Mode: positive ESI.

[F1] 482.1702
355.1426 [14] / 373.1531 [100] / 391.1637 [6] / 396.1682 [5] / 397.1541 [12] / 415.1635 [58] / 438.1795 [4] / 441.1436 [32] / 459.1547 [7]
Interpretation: Formula candidates: C19H32NO11S+ (score 0.09, explains 93%). Observed at 358 s.

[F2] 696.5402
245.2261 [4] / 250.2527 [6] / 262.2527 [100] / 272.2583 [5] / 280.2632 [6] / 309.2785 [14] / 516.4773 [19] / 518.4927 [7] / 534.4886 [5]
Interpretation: Ion C40H74NO8+, likely [M+H]+ of C40H73NO8; structure open. Likely class: Sphingolipids. Observed at 505 s.
Annotated peaks: 245.2261 C18H29+ | 250.2527 C17H32N+ | 262.2527 C18H32N+ | 272.2583 C16H34NO2+ | 280.2632 C18H34NO+ | 309.2785 C20H37O2+ | 516.4773 C34H62NO2+ | 518.4927 C34H64NO2+ | 534.4886 C34H64NO3+

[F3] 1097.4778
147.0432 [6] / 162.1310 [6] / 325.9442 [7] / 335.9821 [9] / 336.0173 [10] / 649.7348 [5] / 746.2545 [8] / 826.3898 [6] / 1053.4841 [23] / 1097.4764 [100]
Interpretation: Ion formula C51H78NaO24+; adduct and structure open. This ion alone may not settle the call. Observed at 336 s.

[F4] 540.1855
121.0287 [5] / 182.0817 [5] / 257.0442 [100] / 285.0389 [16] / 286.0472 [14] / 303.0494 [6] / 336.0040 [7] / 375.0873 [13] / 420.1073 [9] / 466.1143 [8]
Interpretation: Formula candidates: C28H30NO10+ (score 0.53, explains 83%). If C28H30NO10+: assigned ions: 466.1143 C24H20NO9+, 420.1073 C23H18NO7+, 375.0873 C22H15O6+, 303.0494 C15H11O7+, 285.0389 C15H9O6+, 257.0442 C14H9O5+, 182.0817 C9H12NO3+, 121.0287 C7H5O2+. Observed at 345 s.

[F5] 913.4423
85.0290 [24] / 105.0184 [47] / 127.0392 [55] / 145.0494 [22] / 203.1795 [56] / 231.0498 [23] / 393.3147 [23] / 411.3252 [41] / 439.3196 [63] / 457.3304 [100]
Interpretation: Likely 3-(6'-O-Malonyl)-Glu-28-Glu Medicagenic acid (NMR), CC1(C)CCC2(C(=O)OC3OC(CO)C(O)C(O)C3O)CCC3(C)C(=CCC4C5(C)CC(O)C(OC6OC(COC(=O)CC(=O)O)C(O)C(O)C6O)C(C)(C(=O)O)C5CCC43C)C2C1 or a close isomer (C45H68O19, [M+H]+). Observed at 350 s.
Annotated peaks: 85.0290 C4H5O2+ | 105.0184 C3H5O4+ | 127.0392 C6H7O3+ | 145.0494 C6H9O4+ | 203.1795 C15H23+ | 231.0498 C9H11O7+ | 393.3147 C28H41O+ | 411.3252 C28H43O2+ | 439.3196 C29H43O3+ | 457.3304 C29H45O4+
Chance of each structure for C45H68O19 [M+H]+: 3-(6'-O-Malonyl)-Glu-28-Glu Medicagenic acid (NMR), CC1(C)CCC2(C(=O)OC3OC(CO)C(O)C(O)C3O)CCC3(C)C(=CCC4C5(C)CC(O)C(OC6OC(COC(=O)CC(=O)O)C(O)C(O)C6O)C(C)(C(=O)O)C5CCC43C)C2C1, p=0.31 | none of these, p=0.69

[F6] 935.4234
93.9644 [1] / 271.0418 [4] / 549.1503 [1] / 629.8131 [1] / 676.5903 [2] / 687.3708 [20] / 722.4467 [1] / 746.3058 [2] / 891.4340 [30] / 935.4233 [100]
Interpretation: Tentative composition C45H68NaO19+. Observed at 349 s.
Annotated peaks: 271.0418 C9H12NaO8+ | 687.3708 C36H56NaO11+ | 891.4340 C44H68NaO17+ | 935.4233 C45H68NaO19+ (precursor)
Chance of each structure for C45H68O19 [M+Na]+: CC1(C)CCC2(C(=O)OC3OC(COC(=O)CC(=O)O)C(O)C(O)C3O)CCC3(C)C(=CCC4C5(C)CC(O)C(OC6OC(CO)C(O)C(O)C6O)C(C)(C(=O)O)C5CCC43C)C2C1 (in silico), p=0.10 | none of these, p=0.90

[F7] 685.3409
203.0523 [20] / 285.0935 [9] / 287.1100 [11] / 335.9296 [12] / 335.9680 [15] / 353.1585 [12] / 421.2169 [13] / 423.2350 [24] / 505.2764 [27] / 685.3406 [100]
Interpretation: Tentative composition C32H54NaO14+. Observed at 315 s.
Annotated peaks: 203.0523 C6H12NaO6+ | 285.0935 C11H18NaO7+ | 287.1100 C11H20NaO7+ | 423.2350 C21H36NaO7+ | 505.2764 C26H42NaO8+ | 685.3406 C32H54NaO14+ (precursor)

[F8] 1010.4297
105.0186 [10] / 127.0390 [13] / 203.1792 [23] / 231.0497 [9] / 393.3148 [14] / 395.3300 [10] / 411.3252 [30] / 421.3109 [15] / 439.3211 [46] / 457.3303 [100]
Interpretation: Ion C45H72NO22S+, likely [M+NH4]+ of C45H68O22S; structure open. Observed at 352 s.
Annotated peaks: 105.0186 C3H5O4+ | 127.0390 C6H7O3+ | 203.1792 C15H23+ | 231.0497 C9H11O7+ | 393.3148 C28H41O+ | 395.3300 C28H43O+ | 411.3252 C28H43O2+ | 421.3109 C29H41O2+ | 439.3211 C29H43O3+ | 457.3303 C29H45O4+

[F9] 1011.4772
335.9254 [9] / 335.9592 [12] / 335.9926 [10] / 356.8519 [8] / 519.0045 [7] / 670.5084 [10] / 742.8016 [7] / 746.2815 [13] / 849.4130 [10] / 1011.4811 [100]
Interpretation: Tentatively CC1(C)CCC2(C(=O)OC3OC(CO)C(O)C(O)C3O)CCC3(C)C(=CCC4C5(C)CC(O)C(OC6OC(C(=O)O)C(OC7OC(CO)C(O)C(O)C7O)C(O)C6O)C(C)(CO)C5CCC43C)C2C1 or a related isomer (C48H76O21, [M+Na]+). Observed at 325 s.
Annotated peaks: 335.9926 C8H9NaO13+• | 1011.4811 C48H76NaO21+ (precursor)
Chance of each structure for C48H76O21 [M+Na]+: Esculentoside H, COC(=O)C1(C)CCC2(C(=O)OC3OC(CO)C(O)C(O)C3O)CCC3(C)C(=CCC4C5(C)CC(O)C(OC6OCC(OC7OC(CO)C(O)C(O)C7O)C(O)C6O)C(C)(CO)C5CCC43C)C2C1, p=0.18 | CC1(C)CCC2(C(=O)OC3OC(CO)C(O)C(O)C3O)CCC3(C)C(=CCC4C5(C)CC(O)C(OC6OC(C(=O)O)C(OC7OC(CO)C(O)C(O)C7O)C(O)C6O)C(C)(CO)C5CCC43C)C2C1, p=0.12 | CC1(C)CCC2(C(=O)OC3OC(CO)C(O)C(O)C3O)CCC3(C)C(=CCC4C5(C)CC(O)C(OC6OC(COC7OC(CO)C(O)C(O)C7O)C(O)C(O)C6O)C(C)(C(=O)O)C5CCC43C)C2C1, p=0.06 | CC1(C)CCC2(C(=O)OC3OC(CO)C(O)C(O)C3O)CCC3(C)C(=CCC4C5(C)CC(O)C(OC6OC(CO)C(O)C(OC7OC(C(=O)O)C(O)C(O)C7O)C6O)C(C)(CO)C5CCC43C)C2C1, p=0.06 | CC1(C)CCC2(C(=O)OC3OC(CO)C(O)C(O)C3O)CCC3(C)C(=CCC4C5(C)CC(O)C(OC6OC(CO)C(OC7OC(CO)C(O)C(O)C7O)C(O)C6O)C(C)(C(=O)O)C5CCC43C)C2C1, p=0.05 | none of these, p=0.53

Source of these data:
Organism: Symphyotrichum dumosum
MS platform: Orbitrap Fusion
Material: stem
Setting: botanical garden, adult live plants
Project: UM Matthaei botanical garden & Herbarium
